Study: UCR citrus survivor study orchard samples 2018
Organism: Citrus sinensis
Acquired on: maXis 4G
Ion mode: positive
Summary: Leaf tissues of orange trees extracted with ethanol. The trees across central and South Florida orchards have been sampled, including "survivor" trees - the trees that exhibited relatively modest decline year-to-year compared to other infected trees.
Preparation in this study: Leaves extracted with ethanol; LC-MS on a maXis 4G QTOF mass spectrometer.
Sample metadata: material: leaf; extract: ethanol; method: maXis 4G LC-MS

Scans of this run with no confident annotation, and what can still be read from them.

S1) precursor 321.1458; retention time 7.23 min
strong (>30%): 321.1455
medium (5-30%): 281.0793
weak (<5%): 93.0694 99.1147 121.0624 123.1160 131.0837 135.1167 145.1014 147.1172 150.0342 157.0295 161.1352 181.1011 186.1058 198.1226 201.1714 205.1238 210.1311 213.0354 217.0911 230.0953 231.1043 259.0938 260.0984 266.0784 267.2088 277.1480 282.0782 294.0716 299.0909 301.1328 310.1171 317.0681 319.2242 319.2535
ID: Ion formula C19H22NaO3+; adduct and structure open. This ion alone may not settle the call.

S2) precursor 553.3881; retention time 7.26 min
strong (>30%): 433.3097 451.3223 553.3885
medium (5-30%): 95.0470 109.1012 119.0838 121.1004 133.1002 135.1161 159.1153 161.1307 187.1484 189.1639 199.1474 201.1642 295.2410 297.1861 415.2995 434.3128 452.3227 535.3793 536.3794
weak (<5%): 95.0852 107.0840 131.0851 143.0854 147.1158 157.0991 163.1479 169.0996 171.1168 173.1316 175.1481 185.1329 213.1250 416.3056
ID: Ion formula C35H53O5+; adduct and structure open. A better scan would help confirm this.

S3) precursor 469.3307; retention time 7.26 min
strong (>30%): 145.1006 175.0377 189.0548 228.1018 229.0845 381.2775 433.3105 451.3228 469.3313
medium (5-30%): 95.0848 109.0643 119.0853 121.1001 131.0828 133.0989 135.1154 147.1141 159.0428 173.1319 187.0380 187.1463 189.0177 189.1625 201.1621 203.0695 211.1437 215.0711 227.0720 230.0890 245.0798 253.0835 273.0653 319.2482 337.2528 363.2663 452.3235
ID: Ion formula C30H45O4+; adduct and structure open. Confidence 1.00.
Assigned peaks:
95.0848 C7H11+
109.0643 C7H9O+
119.0853 C9H11+
121.1001 C9H13+
135.1154 C10H15+
145.1006 C11H13+
159.0428 C10H7O2+
173.1319 C13H17+
175.0377 C10H7O3+
187.0380 C11H7O3+
187.1463 C14H19+
189.1625 C14H21+
201.1621 C15H21+
203.0695 C12H11O3+
229.0845 C14H13O3+
245.0798 C14H13O4+
253.0835 C16H13O3+
363.2663 C26H35O+
381.2775 C26H37O2+ (C4H8O2 lost)
469.3313 precursor

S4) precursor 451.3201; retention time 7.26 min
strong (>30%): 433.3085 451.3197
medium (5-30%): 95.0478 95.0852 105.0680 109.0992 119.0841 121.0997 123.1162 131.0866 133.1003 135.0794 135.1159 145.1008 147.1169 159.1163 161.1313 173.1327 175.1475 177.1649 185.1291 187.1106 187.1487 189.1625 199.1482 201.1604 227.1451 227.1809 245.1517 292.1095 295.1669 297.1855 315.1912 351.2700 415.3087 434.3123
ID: Ion formula C30H43O3+; adduct and structure open. A better scan would help confirm this. Confidence 0.97.
Assigned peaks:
95.0478 C6H7O+
95.0852 C7H11+
119.0841 C9H11+
121.0997 C9H13+
123.1162 C9H15+
133.1003 C10H13+
135.0794 C9H11O+
135.1159 C10H15+
145.1008 C11H13+
147.1169 C11H15+
159.1163 C12H15+
161.1313 C12H17+
175.1475 C13H19+
187.1106 C13H15O+
189.1625 C14H21+
245.1517 C16H21O2+
295.1669 C20H23O2+
433.3085 C30H41O2+ (H2O lost)
451.3197 precursor

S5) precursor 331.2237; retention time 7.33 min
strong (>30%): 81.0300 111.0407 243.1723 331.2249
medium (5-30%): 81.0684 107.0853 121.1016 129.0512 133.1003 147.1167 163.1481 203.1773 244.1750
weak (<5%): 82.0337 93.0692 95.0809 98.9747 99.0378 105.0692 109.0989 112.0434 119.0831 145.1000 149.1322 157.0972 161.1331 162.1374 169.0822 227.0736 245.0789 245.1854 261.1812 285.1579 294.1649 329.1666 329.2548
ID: Ion C19H32NaO3+, likely [M+Na]+ of C19H32O3; structure open. Confidence 0.70.
Structure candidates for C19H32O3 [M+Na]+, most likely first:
CC1=CC2C(CC1OC(=O)C(C)C)C(C)CCC2C(C)(C)O 0.23
none of these 0.77
Assigned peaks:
81.0300 C3H6NaO+
107.0853 C8H11+
111.0407 C4H8NaO2+
129.0512 C4H10NaO3+
133.1003 C10H13+
147.1167 C11H15+
163.1481 C12H19+
169.0822 C7H14NaO3+
243.1723 C17H23O+ (C2H9NaO2 lost)
331.2249 precursor

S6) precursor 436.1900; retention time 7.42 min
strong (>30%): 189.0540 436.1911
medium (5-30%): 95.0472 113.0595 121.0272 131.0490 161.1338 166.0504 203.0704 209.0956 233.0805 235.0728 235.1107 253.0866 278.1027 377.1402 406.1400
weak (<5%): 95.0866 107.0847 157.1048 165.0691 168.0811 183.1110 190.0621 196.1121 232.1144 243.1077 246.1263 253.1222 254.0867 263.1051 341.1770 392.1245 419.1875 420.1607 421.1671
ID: Fragments with one fitting formula: 113.0595 C6H9O2+, 107.0847 C8H11+. No confident formula. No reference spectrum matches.

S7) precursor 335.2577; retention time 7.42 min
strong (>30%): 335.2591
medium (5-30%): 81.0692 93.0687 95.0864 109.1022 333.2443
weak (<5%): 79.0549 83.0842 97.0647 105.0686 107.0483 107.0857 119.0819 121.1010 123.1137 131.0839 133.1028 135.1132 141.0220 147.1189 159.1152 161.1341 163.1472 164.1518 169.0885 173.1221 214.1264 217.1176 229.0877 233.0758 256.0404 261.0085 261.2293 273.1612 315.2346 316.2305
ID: Fragments with one fitting formula: 163.1472 C12H19+, 121.1010 C9H13+, 107.0857 C8H11+, 105.0686 C8H9+, 97.0647 C6H9O+, 93.0687 C7H9+, 81.0692 C6H9+. No confident formula. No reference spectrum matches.

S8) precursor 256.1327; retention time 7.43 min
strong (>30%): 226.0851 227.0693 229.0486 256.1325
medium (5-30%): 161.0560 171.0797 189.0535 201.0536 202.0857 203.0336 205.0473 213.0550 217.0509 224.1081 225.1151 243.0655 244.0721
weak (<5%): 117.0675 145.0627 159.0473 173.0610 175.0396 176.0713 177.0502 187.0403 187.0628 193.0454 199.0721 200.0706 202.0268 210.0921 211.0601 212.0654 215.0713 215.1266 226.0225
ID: Likely calcium adduct ion: CaC10H22N3O2+. Confidence 0.67.

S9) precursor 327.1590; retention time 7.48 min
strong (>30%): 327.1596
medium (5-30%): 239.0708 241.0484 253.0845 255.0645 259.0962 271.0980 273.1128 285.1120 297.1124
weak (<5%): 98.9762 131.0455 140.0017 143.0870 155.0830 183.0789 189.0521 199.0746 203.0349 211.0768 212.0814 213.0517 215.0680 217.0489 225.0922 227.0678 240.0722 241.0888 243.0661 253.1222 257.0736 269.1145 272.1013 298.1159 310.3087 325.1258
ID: Losses from the precursor: C3H6 to 285.1120, C5H8 to 259.0962. No confident formula. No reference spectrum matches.

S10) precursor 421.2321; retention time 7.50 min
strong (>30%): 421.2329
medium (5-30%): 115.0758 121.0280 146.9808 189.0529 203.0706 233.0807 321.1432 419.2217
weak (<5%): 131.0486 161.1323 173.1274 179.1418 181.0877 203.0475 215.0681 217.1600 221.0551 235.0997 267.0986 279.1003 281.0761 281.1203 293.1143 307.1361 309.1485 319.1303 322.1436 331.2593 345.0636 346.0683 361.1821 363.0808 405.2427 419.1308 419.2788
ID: Tentatively Tri(butoxyethyl)phosphate, CCCCOCCOP(=O)(OCCOCCCC)OCCOCCCC (C18H39O7P, [M+Na]+).

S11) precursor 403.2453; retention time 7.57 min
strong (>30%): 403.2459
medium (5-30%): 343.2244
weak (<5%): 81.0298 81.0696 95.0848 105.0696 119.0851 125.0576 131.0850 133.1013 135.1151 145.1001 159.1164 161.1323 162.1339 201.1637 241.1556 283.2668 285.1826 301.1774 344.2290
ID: Losses from the precursor: C2H4O2 to 343.2244. Fragments with one fitting formula: 161.1323 C12H17+, 159.1164 C12H15+, 145.1001 C11H13+, 119.0851 C9H11+, 105.0696 C8H9+, 81.0696 C6H9+. No confident formula. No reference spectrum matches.

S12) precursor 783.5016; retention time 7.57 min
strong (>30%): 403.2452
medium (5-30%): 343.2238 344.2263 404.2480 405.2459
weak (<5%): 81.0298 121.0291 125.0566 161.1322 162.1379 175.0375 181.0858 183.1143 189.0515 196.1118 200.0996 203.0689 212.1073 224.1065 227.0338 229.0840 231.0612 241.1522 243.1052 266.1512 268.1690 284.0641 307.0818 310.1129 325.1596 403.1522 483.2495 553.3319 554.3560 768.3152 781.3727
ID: Tentative composition C44H72NaO10+. Likely class: Prenol lipids. Confidence 0.85.
Assigned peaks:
161.1322 C12H17+
405.2459 C20H37O8+

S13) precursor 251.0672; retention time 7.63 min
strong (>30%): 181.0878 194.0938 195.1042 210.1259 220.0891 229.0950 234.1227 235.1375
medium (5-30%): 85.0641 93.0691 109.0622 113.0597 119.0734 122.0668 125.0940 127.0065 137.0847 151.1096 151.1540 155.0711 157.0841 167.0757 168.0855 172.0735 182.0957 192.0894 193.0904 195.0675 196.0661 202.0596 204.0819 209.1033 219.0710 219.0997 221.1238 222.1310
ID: Fragments with one fitting formula: 113.0597 C6H9O2+, 93.0691 C7H9+. No confident formula. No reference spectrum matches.

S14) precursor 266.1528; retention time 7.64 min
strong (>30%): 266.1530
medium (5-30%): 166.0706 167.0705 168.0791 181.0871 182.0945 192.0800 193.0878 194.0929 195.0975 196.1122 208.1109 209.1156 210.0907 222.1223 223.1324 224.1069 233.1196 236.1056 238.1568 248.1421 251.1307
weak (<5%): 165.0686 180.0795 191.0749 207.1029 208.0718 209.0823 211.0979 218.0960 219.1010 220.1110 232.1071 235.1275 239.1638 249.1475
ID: Ion C18H20NO+, likely [M+H]+ of C18H19NO; structure open. Confidence 0.86.
Assigned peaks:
165.0686 C13H9+
168.0791 C12H10N+ (C6H10O lost)
180.0795 C13H10N+ (C5H10O lost)
181.0871 C13H11N+•
182.0945 C13H12N+ (C5H8O lost)
192.0800 C14H10N+ (C4H10O lost)
193.0878 C14H11N+•
207.1029 C15H13N+•
208.1109 C15H14N+ (C3H6O lost)
209.0823 C14H11NO+•
210.0907 C14H12NO+ (C4H8 lost)
211.0979 C14H13NO+•
218.0960 C16H12N+ (C2H8O lost)
220.1110 C16H14N+ (C2H6O lost)
224.1069 C15H14NO+ (C3H6 lost)
233.1196 C17H15N+•
236.1056 C16H14NO+ (C2H6 lost)
238.1568 C17H20N+ (CO lost)
248.1421 C18H18N+ (H2O lost)
266.1530 precursor

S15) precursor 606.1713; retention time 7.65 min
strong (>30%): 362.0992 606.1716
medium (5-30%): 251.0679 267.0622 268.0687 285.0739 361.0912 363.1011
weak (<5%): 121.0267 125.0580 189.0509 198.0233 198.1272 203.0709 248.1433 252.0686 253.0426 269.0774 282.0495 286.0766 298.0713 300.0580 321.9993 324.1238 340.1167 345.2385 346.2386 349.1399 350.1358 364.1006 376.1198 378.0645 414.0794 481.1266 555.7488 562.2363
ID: [M+Na]+ of C33H29NO9; a weak lead is Cn1c2c(OC3c4c(ccc5ccc(=O)oc45)OC(C)(C)C3O)c(O)ccc2c(=O)c2c(O)cc3c(c21)C=CC(C)(C)O3 or something close to it. Confidence 0.51.
Structure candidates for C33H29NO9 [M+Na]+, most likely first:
Cn1c2c(OC3c4c(ccc5ccc(=O)oc45)OC(C)(C)C3O)c(O)ccc2c(=O)c2c(O)cc3c(c21)C=CC(C)(C)O3 0.18
none of these 0.82
Assigned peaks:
251.0679 C16H11O3+
267.0622 C14H12NaO4+
268.0687 C14H13NaO4+•
269.0774 C14H14NaO4+
285.0739 C16H13O5+
340.1167 C19H18NO5+
361.0912 C18H17O8+
364.1006 C17H18NO8+
606.1716 precursor

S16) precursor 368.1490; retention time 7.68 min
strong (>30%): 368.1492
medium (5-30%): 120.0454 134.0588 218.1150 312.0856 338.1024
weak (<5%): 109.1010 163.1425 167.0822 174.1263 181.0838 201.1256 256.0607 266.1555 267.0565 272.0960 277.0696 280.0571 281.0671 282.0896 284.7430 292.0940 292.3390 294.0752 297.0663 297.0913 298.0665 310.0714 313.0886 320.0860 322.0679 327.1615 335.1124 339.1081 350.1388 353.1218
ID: Ion C21H22NO5+, likely [M+H]+ of C21H21NO5; structure open.
